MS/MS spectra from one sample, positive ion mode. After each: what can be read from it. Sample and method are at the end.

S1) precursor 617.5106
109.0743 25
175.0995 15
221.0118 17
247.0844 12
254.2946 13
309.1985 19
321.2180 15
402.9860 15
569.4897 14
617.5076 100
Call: Ion formula probably C37H70NaO5+. This ion alone may not settle the call. Retention 744 s.

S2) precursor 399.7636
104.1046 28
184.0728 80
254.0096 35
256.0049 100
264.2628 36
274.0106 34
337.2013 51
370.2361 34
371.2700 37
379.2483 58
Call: No formula scored well. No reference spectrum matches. Retention 799 s.

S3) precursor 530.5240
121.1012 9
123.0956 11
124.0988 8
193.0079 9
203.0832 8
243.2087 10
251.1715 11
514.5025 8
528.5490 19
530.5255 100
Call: Low-mass fragments fit 121.1012 C9H13+. No formula scored well. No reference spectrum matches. Retention 748 s.

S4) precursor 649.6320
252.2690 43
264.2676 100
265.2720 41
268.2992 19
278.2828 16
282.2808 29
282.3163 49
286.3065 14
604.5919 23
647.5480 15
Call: Ion formula probably C42H82NO3+. What was isolated is the M+1 isotope of that ion. Retention 781 s.

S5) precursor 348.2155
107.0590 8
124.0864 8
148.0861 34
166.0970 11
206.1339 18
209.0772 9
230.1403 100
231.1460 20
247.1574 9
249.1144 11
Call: Low-mass fragments fit 148.0861 C8H10N3+, 124.0864 C6H10N3+. No formula scored well. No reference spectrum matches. Retention 786 s.

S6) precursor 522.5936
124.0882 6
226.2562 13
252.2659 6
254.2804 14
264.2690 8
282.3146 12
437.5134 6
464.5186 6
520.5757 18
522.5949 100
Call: Ion formula probably C36H76N+. This scan alone may not settle the call. Retention 766 s.

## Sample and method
Source given for the study: Pseudomonas aeruginosa group
Acquired on: maXis
Study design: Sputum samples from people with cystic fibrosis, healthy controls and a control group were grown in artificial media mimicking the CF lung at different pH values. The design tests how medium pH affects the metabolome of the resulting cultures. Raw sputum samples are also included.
Sample metadata: setting: pH 6.5; material: sputum culture in artificial CF medium; health: cystic fibrosis
Data set: WinCF pH Experiments
